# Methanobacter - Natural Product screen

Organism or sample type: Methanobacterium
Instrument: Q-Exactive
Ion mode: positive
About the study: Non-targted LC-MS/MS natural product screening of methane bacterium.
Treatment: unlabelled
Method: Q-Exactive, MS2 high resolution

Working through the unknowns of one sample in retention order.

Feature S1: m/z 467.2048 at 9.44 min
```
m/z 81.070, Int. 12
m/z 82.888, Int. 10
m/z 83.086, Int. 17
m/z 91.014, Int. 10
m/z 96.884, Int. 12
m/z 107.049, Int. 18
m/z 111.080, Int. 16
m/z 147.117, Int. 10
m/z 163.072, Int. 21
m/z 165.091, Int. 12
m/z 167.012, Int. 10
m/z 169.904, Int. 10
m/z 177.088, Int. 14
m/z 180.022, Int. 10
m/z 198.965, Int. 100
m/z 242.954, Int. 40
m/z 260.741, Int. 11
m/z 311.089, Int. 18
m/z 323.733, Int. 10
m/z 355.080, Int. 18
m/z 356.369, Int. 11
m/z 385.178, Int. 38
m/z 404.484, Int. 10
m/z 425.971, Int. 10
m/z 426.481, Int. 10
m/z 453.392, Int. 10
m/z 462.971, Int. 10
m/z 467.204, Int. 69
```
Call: Small ions: 147.117 C11H15+, 83.086 C6H11+, 81.070 C6H9+.

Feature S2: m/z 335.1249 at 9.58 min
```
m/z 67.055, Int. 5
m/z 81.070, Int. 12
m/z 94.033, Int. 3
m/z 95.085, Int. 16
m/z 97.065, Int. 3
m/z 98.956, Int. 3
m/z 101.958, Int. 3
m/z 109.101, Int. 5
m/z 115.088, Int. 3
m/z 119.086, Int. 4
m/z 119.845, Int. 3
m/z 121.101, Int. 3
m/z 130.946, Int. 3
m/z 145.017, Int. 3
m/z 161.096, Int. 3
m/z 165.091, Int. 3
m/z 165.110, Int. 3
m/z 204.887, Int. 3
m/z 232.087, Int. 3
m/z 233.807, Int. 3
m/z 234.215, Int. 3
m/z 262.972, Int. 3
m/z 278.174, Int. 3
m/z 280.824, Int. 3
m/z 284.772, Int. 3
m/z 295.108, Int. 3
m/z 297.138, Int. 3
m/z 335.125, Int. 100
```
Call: Best ion formula, uncertain: C19H20NaO4+.

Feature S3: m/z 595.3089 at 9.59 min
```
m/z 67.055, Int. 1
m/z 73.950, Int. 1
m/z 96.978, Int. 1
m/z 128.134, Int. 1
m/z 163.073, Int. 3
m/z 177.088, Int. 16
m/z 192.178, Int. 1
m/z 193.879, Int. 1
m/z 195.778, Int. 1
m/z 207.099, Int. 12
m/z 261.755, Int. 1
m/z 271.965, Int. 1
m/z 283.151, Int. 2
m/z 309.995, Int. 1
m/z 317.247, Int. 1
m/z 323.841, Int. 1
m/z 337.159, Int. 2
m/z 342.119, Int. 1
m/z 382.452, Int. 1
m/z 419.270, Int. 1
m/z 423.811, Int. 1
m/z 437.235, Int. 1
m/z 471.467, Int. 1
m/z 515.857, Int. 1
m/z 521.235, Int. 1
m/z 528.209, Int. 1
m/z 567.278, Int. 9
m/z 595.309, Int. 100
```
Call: Losses from the precursor: C2H4 to 567.278. Small ions: 67.055 C5H7+.

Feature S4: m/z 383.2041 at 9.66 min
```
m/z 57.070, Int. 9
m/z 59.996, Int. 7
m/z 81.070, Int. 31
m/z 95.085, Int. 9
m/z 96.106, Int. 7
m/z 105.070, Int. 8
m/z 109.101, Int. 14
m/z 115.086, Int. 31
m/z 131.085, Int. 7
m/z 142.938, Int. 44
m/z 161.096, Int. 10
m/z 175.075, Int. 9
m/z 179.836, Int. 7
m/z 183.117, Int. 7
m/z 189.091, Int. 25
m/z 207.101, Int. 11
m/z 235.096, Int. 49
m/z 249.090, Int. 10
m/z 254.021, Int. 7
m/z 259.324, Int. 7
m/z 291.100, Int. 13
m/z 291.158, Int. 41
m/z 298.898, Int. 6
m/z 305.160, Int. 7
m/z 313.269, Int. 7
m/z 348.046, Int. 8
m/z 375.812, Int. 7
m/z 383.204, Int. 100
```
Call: Best ion formula, uncertain: C18H32NaO7+. This scan alone may not settle the call.

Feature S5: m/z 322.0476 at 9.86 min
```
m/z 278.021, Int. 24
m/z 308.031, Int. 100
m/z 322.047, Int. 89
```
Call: Ranked ion formulas (unconfirmed): C14H13NO6P+ (100% of fragment height).

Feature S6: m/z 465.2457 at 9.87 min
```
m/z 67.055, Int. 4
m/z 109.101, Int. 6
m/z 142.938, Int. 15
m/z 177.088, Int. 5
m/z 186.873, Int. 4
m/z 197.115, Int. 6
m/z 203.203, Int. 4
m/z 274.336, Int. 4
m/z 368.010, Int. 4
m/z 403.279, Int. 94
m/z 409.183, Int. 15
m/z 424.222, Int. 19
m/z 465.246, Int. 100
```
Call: Losses from the precursor: C4H8 to 409.183. Small ions: 109.101 C8H13+.

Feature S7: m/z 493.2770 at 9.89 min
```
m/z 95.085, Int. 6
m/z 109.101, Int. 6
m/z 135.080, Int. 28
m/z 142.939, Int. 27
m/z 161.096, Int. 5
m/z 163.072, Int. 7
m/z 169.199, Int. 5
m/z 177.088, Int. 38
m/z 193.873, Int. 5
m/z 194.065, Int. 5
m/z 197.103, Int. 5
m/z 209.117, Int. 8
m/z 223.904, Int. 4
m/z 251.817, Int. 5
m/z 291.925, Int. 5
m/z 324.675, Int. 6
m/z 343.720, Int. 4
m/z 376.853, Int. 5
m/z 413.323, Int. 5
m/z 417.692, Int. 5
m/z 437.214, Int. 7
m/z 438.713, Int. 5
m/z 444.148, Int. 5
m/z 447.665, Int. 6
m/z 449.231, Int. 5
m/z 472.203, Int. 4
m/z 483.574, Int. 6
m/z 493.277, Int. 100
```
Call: Losses from the precursor: C4H8 to 437.214. Small ions: 109.101 C8H13+, 95.085 C7H11+.

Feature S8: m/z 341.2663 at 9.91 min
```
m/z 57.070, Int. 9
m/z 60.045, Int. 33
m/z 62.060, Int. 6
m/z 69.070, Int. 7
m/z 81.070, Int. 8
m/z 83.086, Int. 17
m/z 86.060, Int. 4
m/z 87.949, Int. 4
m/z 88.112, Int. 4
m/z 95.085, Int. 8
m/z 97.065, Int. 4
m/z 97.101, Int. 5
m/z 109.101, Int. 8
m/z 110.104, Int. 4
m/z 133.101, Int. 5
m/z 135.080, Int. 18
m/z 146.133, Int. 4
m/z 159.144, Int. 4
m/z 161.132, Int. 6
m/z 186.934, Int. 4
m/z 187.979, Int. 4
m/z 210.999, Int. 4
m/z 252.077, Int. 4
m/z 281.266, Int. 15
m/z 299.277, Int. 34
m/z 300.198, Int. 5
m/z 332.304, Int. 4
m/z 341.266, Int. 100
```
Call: Small ions: 133.101 C10H13+, 109.101 C8H13+, 97.101 C7H13+, 95.085 C7H11+, 88.112 C5H14N+, 86.060 C4H8NO+, 83.086 C6H11+, 81.070 C6H9+, 69.070 C5H9+, 62.060 C2H8NO+, 60.045 C2H6NO+, 57.070 C4H9+.
